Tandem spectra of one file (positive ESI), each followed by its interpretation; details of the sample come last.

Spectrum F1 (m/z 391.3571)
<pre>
x 55.0544, relInt 5, annotation C4H7+
x 57.0710, relInt 18, annotation C4H9+
x 67.0544, relInt 42, annotation C5H7+
x 69.0712, relInt 10
x 71.0853, relInt 10, annotation C5H11+
x 81.0694, relInt 52, annotation C6H9+
x 83.0858, relInt 30, annotation C6H11+
x 85.1015, relInt 8, annotation C6H13+
x 95.0856, relInt 71, annotation C7H11+
x 97.1003, relInt 21, annotation C7H13+
x 107.0856, relInt 14, annotation C8H11+
x 109.1014, relInt 30, annotation C8H13+
x 119.0840, relInt 6, annotation C9H11+
x 121.0996, relInt 8
x 123.1161, relInt 28, annotation C9H15+
x 135.1167, relInt 10, annotation C10H15+
x 137.1312, relInt 8, annotation C10H17+
x 147.1178, relInt 7, annotation C11H15+
x 149.0226, relInt 44
x 151.1464, relInt 20
x 167.0317, relInt 5
x 173.1325, relInt 10, annotation C13H17+
x 187.1446, relInt 5
x 201.1605, relInt 5
x 223.1679, relInt 6, annotation C14H23O2+
x 235.2386, relInt 8
x 249.2552, relInt 11, annotation C18H33+
x 251.1992, relInt 5, annotation C16H27O2+
x 263.2694, relInt 7
x 265.2145, relInt 16, annotation C17H29O2+
x 279.2322, relInt 12, annotation C18H31O2+
x 293.2448, relInt 8, annotation C19H33O2+ (C7H14 lost)
x 303.2669, relInt 6, annotation C21H35O+ (C5H12O lost)
x 307.2648, relInt 7, annotation C20H35O2+ (C6H12 lost)
x 321.2745, relInt 6
x 391.3553, relInt 100, annotation precursor
</pre>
Ion C26H47O2+, likely [M+H]+ of C26H46O2; structure open. Estimated probability 0.87.

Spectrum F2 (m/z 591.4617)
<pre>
x 81.0698, relInt 2, annotation C6H9+
x 95.0851, relInt 4, annotation C7H11+
x 97.1012, relInt 3, annotation C7H13+
x 109.1010, relInt 2, annotation C8H13+
x 123.1152, relInt 2
x 125.0970, relInt 2, annotation C8H13O+
x 127.1112, relInt 2, annotation C8H15O+
x 164.1125, relInt 1
x 165.1251, relInt 1
x 169.1211, relInt 2, annotation C10H17O2+
x 171.1026, relInt 2
x 192.1461, relInt 2
x 195.1358, relInt 2
x 197.1315, relInt 1, annotation C15H17+
x 265.2121, relInt 1
x 279.2308, relInt 11, annotation C18H31O2+
x 280.2342, relInt 2
x 291.2295, relInt 2, annotation C19H31O2+
x 292.2340, relInt 1
x 293.2081, relInt 1
x 311.2187, relInt 7, annotation C18H31O4+
x 339.2499, relInt 4, annotation C20H35O4+
x 367.2816, relInt 2, annotation C22H39O4+
x 387.3240, relInt 2, annotation C26H43O2+
x 389.3397, relInt 4, annotation C26H45O2+
x 401.3363, relInt 2
x 402.3468, relInt 2, annotation C27H46O2+•
x 447.3468, relInt 1, annotation C28H47O4+
x 457.3668, relInt 1, annotation C30H49O3+
x 537.4276, relInt 3, annotation C36H57O3+ (3 H2O lost)
x 546.1580, relInt 1
x 555.4382, relInt 7, annotation C36H59O4+ (2 H2O lost)
x 556.4460, relInt 3, annotation C36H60O4+•
x 573.4479, relInt 9, annotation C36H61O5+ (H2O lost)
x 574.4556, relInt 3, annotation C36H62O5+•
x 591.4574, relInt 100, annotation precursor
</pre>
Ion formula probably C36H63O6+. Estimated probability 0.80.

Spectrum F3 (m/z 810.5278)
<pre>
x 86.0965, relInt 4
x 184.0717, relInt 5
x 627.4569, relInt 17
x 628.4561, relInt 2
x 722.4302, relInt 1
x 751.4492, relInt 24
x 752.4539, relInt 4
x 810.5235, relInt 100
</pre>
Neutral losses: C3H9N to 751.4492. Small ions: 86.0965 C5H12N+. No formula scored well. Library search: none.

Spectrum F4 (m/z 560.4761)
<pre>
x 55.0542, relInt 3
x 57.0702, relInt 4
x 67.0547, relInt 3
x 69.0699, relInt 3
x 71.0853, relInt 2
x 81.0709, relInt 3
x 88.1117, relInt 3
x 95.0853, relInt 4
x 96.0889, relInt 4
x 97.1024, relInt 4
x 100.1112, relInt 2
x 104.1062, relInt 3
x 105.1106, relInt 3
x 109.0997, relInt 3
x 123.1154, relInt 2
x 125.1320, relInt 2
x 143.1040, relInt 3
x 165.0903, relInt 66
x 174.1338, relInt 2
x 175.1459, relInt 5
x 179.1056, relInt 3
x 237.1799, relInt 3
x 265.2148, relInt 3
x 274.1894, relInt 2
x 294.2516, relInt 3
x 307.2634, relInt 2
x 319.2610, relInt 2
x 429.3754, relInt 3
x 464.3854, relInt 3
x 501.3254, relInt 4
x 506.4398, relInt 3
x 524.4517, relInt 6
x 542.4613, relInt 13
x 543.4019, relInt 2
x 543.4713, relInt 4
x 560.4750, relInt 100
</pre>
Small ions: 104.1062 C5H14NO+, 95.0853 C7H11+, 57.0702 C4H9+. No formula scored well. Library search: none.

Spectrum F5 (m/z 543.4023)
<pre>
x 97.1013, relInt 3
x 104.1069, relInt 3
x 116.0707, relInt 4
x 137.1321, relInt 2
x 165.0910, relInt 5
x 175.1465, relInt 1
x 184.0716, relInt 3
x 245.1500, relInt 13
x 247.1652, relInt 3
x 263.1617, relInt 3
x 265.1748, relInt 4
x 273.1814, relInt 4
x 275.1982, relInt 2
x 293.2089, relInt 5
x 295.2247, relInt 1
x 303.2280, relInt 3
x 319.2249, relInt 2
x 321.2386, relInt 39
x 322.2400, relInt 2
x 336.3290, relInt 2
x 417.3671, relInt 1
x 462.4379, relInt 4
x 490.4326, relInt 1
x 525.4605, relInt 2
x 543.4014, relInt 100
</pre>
Small ions: 116.0707 C5H10NO2+, 104.1069 C5H14NO+, 97.1013 C7H13+. No formula scored well. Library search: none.

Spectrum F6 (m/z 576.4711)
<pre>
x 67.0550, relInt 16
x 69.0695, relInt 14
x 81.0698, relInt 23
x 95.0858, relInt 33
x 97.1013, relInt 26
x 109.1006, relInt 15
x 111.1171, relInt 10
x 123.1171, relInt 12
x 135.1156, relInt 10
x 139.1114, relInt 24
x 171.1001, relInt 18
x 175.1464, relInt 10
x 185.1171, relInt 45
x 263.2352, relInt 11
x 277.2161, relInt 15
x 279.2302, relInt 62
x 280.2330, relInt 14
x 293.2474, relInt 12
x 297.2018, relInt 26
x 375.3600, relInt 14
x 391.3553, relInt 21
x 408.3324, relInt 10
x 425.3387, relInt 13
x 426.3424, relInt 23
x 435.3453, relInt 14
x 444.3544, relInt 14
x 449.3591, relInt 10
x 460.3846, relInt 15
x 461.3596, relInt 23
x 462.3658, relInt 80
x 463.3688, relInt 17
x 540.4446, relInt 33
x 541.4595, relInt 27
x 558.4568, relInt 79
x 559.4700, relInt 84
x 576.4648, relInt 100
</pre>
Neutral losses: H2O to 558.4568. Small ions: 123.1171 C9H15+, 111.1171 C8H15+, 109.1006 C8H13+, 97.1013 C7H13+, 95.0858 C7H11+, 81.0698 C6H9+, 69.0695 C5H9+, 67.0550 C5H7+. No formula scored well. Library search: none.

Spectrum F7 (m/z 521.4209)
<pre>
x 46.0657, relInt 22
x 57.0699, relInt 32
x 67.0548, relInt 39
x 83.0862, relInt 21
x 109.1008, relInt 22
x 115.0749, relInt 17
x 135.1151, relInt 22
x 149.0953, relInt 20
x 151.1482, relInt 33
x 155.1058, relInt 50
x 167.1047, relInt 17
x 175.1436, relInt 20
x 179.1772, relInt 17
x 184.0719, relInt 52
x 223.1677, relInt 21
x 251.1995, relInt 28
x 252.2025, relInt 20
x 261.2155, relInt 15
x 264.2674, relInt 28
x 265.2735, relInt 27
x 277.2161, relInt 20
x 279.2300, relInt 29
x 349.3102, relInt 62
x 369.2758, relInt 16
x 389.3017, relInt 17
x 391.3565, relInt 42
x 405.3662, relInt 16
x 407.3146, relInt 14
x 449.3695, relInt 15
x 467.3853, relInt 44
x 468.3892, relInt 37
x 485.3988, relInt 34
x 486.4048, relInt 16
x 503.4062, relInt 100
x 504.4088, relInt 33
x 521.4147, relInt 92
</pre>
Neutral losses: 2 H2O to 485.3988. Small ions: 151.1482 C11H19+, 109.1008 C8H13+, 83.0862 C6H11+, 67.0548 C5H7+, 57.0699 C4H9+, 46.0657 C2H8N+. No formula scored well. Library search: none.

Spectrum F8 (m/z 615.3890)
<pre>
x 181.0101, relInt 8, annotation C6H6NaO5+
x 199.0204, relInt 63, annotation C6H8NaO6+
x 281.2471, relInt 4, annotation C18H33O2+
x 335.2180, relInt 4, annotation C18H32NaO4+
x 337.2312, relInt 4
x 439.3533, relInt 12, annotation C28H48NaO2+
x 562.4892, relInt 3
x 580.4998, relInt 2
x 615.3864, relInt 100, annotation precursor
</pre>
Ion formula probably C34H56NaO8+. Estimated probability 0.69.

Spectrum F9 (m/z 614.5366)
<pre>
x 57.0700, relInt 10, annotation C4H9+
x 69.0699, relInt 9, annotation C5H9+
x 71.0863, relInt 6, annotation C5H11+
x 81.0692, relInt 5, annotation C6H9+
x 83.0858, relInt 17, annotation C6H11+
x 85.1009, relInt 4
x 95.0849, relInt 4, annotation C7H11+
x 97.1015, relInt 17, annotation C7H13+
x 100.1129, relInt 5, annotation C6H14N+
x 111.1174, relInt 14, annotation C8H15+
x 121.1013, relInt 5, annotation C9H13+
x 125.1320, relInt 5, annotation C9H17+
x 129.0899, relInt 4
x 133.0999, relInt 4, annotation C10H13+
x 139.1488, relInt 4
x 155.1064, relInt 7, annotation C9H15O2+
x 161.1317, relInt 6, annotation C12H17+
x 163.1465, relInt 5, annotation C12H19+
x 165.1272, relInt 7, annotation C11H17O+
x 165.1629, relInt 4
x 175.1480, relInt 5, annotation C13H19+
x 179.1423, relInt 7, annotation C12H19O+
x 179.1783, relInt 4, annotation C13H23+
x 181.1592, relInt 4, annotation C12H21O+
x 183.1360, relInt 4
x 189.1634, relInt 4, annotation C14H21+
x 207.1735, relInt 4
x 211.1691, relInt 4
x 245.2250, relInt 26, annotation C18H29+
x 263.2361, relInt 41, annotation C18H31O+
x 281.2466, relInt 100, annotation C18H33O2+
x 282.2498, relInt 6
x 299.2576, relInt 6, annotation C18H35O3+
x 335.2168, relInt 10
x 561.4803, relInt 4
x 579.4898, relInt 6
</pre>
Ion C36H72NO6+, likely [2M+NH4]+ of C18H34O3; structure open. This ion alone may not settle the call. Estimated probability 0.75.

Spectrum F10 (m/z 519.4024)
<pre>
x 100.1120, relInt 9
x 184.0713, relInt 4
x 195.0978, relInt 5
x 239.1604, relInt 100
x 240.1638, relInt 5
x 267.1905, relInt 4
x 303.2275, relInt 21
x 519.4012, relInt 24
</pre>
Small ions: 100.1120 C6H14N+. Ranked ion formulas (unconfirmed): C27H55N2O7+ 0.16. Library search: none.

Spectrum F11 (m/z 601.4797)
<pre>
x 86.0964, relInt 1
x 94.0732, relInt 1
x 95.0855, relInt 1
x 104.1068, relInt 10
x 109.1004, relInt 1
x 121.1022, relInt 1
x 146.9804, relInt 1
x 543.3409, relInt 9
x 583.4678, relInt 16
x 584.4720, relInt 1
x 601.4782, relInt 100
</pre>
Neutral losses: H2O to 583.4678. Small ions: 121.1022 C9H13+, 104.1068 C5H14NO+, 95.0855 C7H11+, 86.0964 C5H12N+. Often a marker: 104.1068 (choline); isomers are possible. No formula scored well. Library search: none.

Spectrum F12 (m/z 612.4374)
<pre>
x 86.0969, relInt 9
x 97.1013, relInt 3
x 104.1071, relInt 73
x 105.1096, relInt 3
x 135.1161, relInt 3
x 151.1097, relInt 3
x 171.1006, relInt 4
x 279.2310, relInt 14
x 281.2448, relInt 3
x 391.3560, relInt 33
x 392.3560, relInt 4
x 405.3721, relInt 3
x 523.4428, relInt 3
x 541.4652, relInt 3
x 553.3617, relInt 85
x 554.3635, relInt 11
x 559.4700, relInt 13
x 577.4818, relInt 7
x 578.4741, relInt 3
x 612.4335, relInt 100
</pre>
Neutral losses: C3H9N to 553.3617. Small ions: 104.1071 C5H14NO+, 86.0969 C5H12N+. Often a marker: 104.1071 (choline); isomers are possible. No formula scored well. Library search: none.

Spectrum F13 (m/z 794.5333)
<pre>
x 43.0548, relInt 4, annotation C3H7+
x 45.0348, relInt 3
x 67.0137, relInt 2
x 71.0867, relInt 4
x 73.0646, relInt 3, annotation C4H9O+
x 85.1015, relInt 2, annotation C6H13+
x 86.0969, relInt 1, annotation C5H12N+
x 89.0592, relInt 4
x 99.1158, relInt 3, annotation C7H15+
x 125.1308, relInt 2
x 133.0869, relInt 5
x 146.9785, relInt 6, annotation C3HNO6+•
x 177.1116, relInt 2
x 179.1245, relInt 1
x 184.0720, relInt 17
x 188.1012, relInt 3
x 232.1288, relInt 6, annotation C12H19NNaO2+
x 281.2252, relInt 1
x 313.2647, relInt 2
x 313.2802, relInt 1
x 377.2080, relInt 1
x 413.3374, relInt 2
x 487.4149, relInt 2
x 564.8140, relInt 2
x 611.4633, relInt 10
x 612.4744, relInt 2
x 613.4301, relInt 1
x 635.4675, relInt 2
x 668.4514, relInt 2
x 684.3891, relInt 2
x 735.4531, relInt 20, annotation C39H69NaO9P+ (C3H9N lost)
x 736.4714, relInt 2
x 762.4887, relInt 2
x 776.5201, relInt 8, annotation C42H76NNaO8P+ (H2O lost)
x 786.5162, relInt 2
x 794.5320, relInt 100, annotation precursor
</pre>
Ion C42H78NNaO9P+, likely [M+Na]+ of C42H78NO9P; structure open. Estimated probability 0.74.

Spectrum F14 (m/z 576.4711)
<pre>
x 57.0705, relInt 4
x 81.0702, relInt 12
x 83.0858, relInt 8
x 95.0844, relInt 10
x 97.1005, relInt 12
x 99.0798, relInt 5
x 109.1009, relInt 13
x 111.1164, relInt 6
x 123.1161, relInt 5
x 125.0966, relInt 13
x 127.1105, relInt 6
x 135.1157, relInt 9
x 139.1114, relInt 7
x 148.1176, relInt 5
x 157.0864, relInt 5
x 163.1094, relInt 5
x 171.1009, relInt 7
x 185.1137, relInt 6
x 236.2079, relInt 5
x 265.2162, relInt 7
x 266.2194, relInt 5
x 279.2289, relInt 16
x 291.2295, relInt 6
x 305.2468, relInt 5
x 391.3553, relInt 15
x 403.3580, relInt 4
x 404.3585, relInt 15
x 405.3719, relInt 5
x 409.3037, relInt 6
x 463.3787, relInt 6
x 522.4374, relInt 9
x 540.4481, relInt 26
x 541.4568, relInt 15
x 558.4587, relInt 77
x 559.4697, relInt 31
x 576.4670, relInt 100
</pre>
Neutral losses: H2O to 558.4587, 2 H2O to 540.4481, 3 H2O to 522.4374. Small ions: 125.0966 C8H13O+, 123.1161 C9H15+, 111.1164 C8H15+, 109.1009 C8H13+, 97.1005 C7H13+, 83.0858 C6H11+, 81.0702 C6H9+, 57.0705 C4H9+. Ranked ion formulas (unconfirmed): C34H62N3O4+ 0.13. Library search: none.

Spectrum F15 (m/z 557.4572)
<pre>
x 43.0549, relInt 4, annotation C3H7+
x 55.0547, relInt 5, annotation C4H7+
x 57.0708, relInt 6, annotation C4H9+
x 69.0699, relInt 6, annotation C5H9+
x 71.0857, relInt 4, annotation C5H11+
x 81.0697, relInt 8, annotation C6H9+
x 85.1012, relInt 3, annotation C6H13+
x 93.0705, relInt 3, annotation C7H9+
x 95.0852, relInt 7, annotation C7H11+
x 109.1004, relInt 2, annotation C8H13+
x 121.1011, relInt 4, annotation C9H13+
x 123.1152, relInt 4
x 125.0942, relInt 4
x 131.0844, relInt 2, annotation C10H11+
x 135.1166, relInt 2, annotation C10H15+
x 137.1344, relInt 2
x 151.1111, relInt 3, annotation C10H15O+
x 177.1636, relInt 4, annotation C13H21+
x 191.1783, relInt 3, annotation C14H23+
x 229.1915, relInt 3
x 249.1817, relInt 2
x 265.2129, relInt 4
x 279.2313, relInt 4, annotation C18H31O2+
x 291.2288, relInt 6
x 305.2417, relInt 4
x 317.2458, relInt 3, annotation C21H33O2+
x 327.2650, relInt 2, annotation C23H35O+
x 329.2432, relInt 4
x 371.3289, relInt 2, annotation C26H43O+
x 387.3543, relInt 3
x 415.3504, relInt 2
x 419.4202, relInt 3
x 503.4225, relInt 3, annotation C36H55O+ (3 H2O lost)
x 521.4331, relInt 11, annotation C36H57O2+ (2 H2O lost)
x 539.4419, relInt 16, annotation C36H59O3+ (H2O lost)
x 557.4546, relInt 100, annotation precursor
</pre>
Ion formula probably C36H61O4+. Estimated probability 0.76.

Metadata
Organism: Homo sapiens
Mass spectrometer: 6545 Q-TOF LC/MS
Title: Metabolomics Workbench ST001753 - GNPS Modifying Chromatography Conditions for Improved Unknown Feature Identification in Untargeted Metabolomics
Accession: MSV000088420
